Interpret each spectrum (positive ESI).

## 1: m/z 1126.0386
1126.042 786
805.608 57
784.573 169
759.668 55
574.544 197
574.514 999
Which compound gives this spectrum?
Best ion formula, uncertain: C70H138N2NaO6+. This ion alone may not settle the call. Some main peaks are unassigned, so the spectrum may be mixed. tR 7.1 min.

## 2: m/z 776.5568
776.559 999 C45H79NO7P+ precursor
762.609 9
758.549 13
635.538 110
508.282 25 C27H43NO6P+
466.332 8
392.293 201
385.273 391
307.300 13
294.315 13
184.073 13
What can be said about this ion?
A weak lead: PE O-40:7, C45H78NO7P, [M+H]+. Confidence 0.51. tR 7.2 min.

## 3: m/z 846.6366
846.634 999 C50H89NO7P+ precursor
788.610 212 C48H85O6P+•
763.600 35 C46H84O6P+
762.593 10 C49H81NO3P+
184.073 167 C5H15NO4P+
Best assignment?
A weak lead: PC O-42:7, C50H88NO7P, [M+H]+. This scan alone may not settle the call. Confidence 0.69. tR 7.2 min.

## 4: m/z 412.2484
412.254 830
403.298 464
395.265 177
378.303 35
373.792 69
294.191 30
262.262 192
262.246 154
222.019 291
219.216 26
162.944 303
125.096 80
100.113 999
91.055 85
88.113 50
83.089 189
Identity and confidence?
Low-mass fragments fit 100.113 C6H14N+, 91.055 C7H7+. tR 7.3 min.

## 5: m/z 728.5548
728.558 999 C41H79NO7P+ precursor
710.545 17 C41H77NO6P+
587.539 126 C39H71O3+
460.281 27 C23H43NO6P+
392.292 230 C20H43NO4P+
390.277 13
339.290 28 C21H39O3+
337.274 403 C21H37O3+
307.300 17 C21H39O+
294.314 13
Identity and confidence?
A weak lead: PE O-36:3, C41H78NO7P, [M+H]+. Confidence 0.52. tR 7.3 min.

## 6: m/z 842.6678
842.657 999 C48H93NO8P+ precursor
786.599 413 C44H85NO8P+
784.582 194 C44H83NO8P+
783.531 42
659.537 9
184.073 128 C5H15NO4P+
What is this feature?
C48H93NO8P+; most likely C48H92NO8P as [M+H]+. No structure assigned. Likely class: Glycerophospholipids. Confidence 0.83. tR 7.4 min.

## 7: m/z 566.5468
566.547 216 C36H72NO3+ precursor
548.537 999 C36H70NO2+
530.525 71
518.528 29
282.280 30
264.268 200 C18H34N+
254.246 44 C16H32NO+
236.236 330 C16H30N+
224.236 26
Annotation?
A weak lead: Cer 36:1;O2, C36H71NO3, [M+H]+. Confidence 0.64. tR 7.4 min.

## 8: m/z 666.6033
666.602 999 C41H80NO5+ precursor
631.532 17
621.318 7
567.585 18
567.557 64
566.548 10
551.503 11
549.544 199
548.536 47
531.523 15
519.530 9
484.365 8
369.351 14
264.273 16
245.094 11
237.240 17
236.237 25 C16H30N+
100.113 323
83.088 14
55.056 7
What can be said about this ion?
Best ion formula, uncertain: C41H80NO5+. This scan alone may not settle the call. Confidence 0.73. tR 7.4 min.

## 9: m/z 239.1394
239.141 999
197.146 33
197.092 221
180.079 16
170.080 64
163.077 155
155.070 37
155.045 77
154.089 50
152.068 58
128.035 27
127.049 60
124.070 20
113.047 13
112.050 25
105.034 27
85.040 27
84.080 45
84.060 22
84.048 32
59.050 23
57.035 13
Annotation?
Low-mass fragments fit 128.035 C5H6NO3+, 85.040 C3H5N2O+, 84.080 C5H10N+, 59.050 C3H7O+. Commonly read as 84.080 (lysine or pipecolate immonium), though other structures fit. tR 7.4 min.

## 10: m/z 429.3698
429.371 999 C29H49O2+ precursor
401.338 23
399.313 34
383.316 71
341.019 21
303.232 27
261.183 56 C17H25O2+
247.175 18
243.175 18
205.121 48
205.109 16
191.100 34
179.110 51
177.091 58 C11H13O2+
165.168 20
165.091 753 C10H13O2+
163.108 17
163.080 20
151.071 23
137.097 22
100.111 64
What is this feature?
The ion is C29H49O2+. This scan alone may not settle the call. Confidence 0.94. tR 7.4 min.

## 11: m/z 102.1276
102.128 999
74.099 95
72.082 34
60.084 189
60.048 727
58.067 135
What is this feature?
Best ion formula, uncertain: C6H16N+. Some main peaks are unassigned, so the spectrum may be mixed. tR 7.5 min.

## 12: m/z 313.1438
313.141 475 C19H21O4+ precursor
239.069 72 C15H11O3+
205.087 299 C12H13O3+
198.151 30
149.024 999 C8H5O3+
121.031 24
100.117 36
91.055 859 C7H7+
65.039 55 C5H5+
Identity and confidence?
Likely Benzyl butyl phthalate, CCCCOC(=O)c1ccccc1C(=O)OCc1ccccc1 or a close isomer (C19H20O4, [M+H]+). Likely class: Benzene and substituted derivatives. Confidence 0.81. tR 7.5 min.
Ranked candidates for C19H20O4 [M+H]+: 45% Benzyl butyl phthalate, CCCCOC(=O)c1ccccc1C(=O)OCc1ccccc1; 55% something else

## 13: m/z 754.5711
754.571 999 C43H81NO7P+ precursor
613.555 145 C41H73O3+
486.299 29 C25H45NO6P+
466.332 7
392.293 188
363.290 300 C23H39O3+
362.274 8
307.300 11
294.314 12
271.236 7
What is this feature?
A weak lead: PE O-38:4, C43H80NO7P, [M+H]+. Confidence 0.60. tR 7.5 min.

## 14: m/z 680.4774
680.479 152 C42H67NO4P+ precursor
663.451 999 C42H64O4P+
607.390 423 C38H56O4P+
551.327 270 C34H48O4P+
495.265 190 C30H40O4P+
439.203 48 C26H32O4P+
What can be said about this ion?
[M+NH4]+ of C42H63O4P, probably Tris(2,4-di-tert-butylphenyl)phosphate, CC(C)(C)c1ccc(OP(=O)(Oc2ccc(C(C)(C)C)cc2C(C)(C)C)Oc2ccc(C(C)(C)C)cc2C(C)(C)C)c(C(C)(C)C)c1. Likely class: Organic phosphoric acids and derivatives. Confidence 0.73. tR 7.5 min.
Ranked candidates for C42H63O4P [M+NH4]+: 73% Tris(2,4-di-tert-butylphenyl)phosphate, CC(C)(C)c1ccc(OP(=O)(Oc2ccc(C(C)(C)C)cc2C(C)(C)C)Oc2ccc(C(C)(C)C)cc2C(C)(C)C)c(C(C)(C)C)c1; 4% tris(3,5-ditert-butylphenyl) phosphate, CC(C)(C)c1cc(OP(=O)(Oc2cc(C(C)(C)C)cc(C(C)(C)C)c2)Oc2cc(C(C)(C)C)cc(C(C)(C)C)c2)cc(C(C)(C)C)c1; 23% something else

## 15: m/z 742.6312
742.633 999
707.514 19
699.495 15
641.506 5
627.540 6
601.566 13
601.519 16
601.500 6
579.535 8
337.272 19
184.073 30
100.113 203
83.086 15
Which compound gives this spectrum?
Low-mass fragments fit 100.113 C6H14N+, 83.086 C6H11+. Formula candidates: C47H84NO5+, score 0.42. tR 7.6 min.

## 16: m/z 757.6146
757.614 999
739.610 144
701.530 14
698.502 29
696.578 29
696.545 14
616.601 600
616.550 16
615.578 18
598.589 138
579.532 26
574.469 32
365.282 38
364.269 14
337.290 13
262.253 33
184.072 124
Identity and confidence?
Precursor loses H2O to 739.610, C2H8NO4P to 616.601. Formula candidates: C43H86N2O6P+, score 0.08. tR 7.6 min.

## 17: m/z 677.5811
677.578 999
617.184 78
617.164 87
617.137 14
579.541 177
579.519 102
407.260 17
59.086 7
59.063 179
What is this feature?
Best ion formula, uncertain: C41H77N2O5+. This ion alone may not settle the call. tR 7.6 min.

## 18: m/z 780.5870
780.587 999 C45H83NO7P+ precursor
762.579 13
721.492 21
639.570 106 C43H75O3+
597.485 11
512.315 30 C27H47NO6P+
466.326 9
392.291 148 C20H43NO4P+
389.304 335 C25H41O3+
307.300 10
184.073 8
What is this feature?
A weak lead: PE O-40:5, C45H82NO7P, [M+H]+. Confidence 0.52. tR 7.6 min.

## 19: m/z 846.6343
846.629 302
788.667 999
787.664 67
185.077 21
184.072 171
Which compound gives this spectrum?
Best ion formula, uncertain: C50H89NO7P+. This scan alone may not settle the call. Some main peaks are unassigned, so the spectrum may be mixed. tR 7.6 min.

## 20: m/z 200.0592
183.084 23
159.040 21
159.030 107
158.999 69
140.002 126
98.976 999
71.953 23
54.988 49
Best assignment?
Reads as calcium adduct ion (CaC7H14NO3+). Confidence 0.58. tR 7.7 min.

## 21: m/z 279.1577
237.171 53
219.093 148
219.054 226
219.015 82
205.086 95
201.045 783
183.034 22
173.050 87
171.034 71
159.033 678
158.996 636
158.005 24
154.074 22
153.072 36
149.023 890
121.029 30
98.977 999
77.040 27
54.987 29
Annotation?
Reads as calcium adduct ion (CaC10H27N2O4+). Confidence 0.73. tR 7.8 min.

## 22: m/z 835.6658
835.663 999 C47H93N2NaO6P+ precursor
776.591 204 C44H84NNaO6P+
652.599 112
Which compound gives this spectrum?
Lipid SM 42:2;O2 (C47H93N2O6P, [M+Na]+); chains and positions are not fixed. Confidence 0.95. tR 7.9 min.

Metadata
Source: Homo sapiens
This injection: method: reversed-phase LC-MS, positive mode, QTOF; treatment: peak exercise; material: plasma; clinical group: healthy control
Title: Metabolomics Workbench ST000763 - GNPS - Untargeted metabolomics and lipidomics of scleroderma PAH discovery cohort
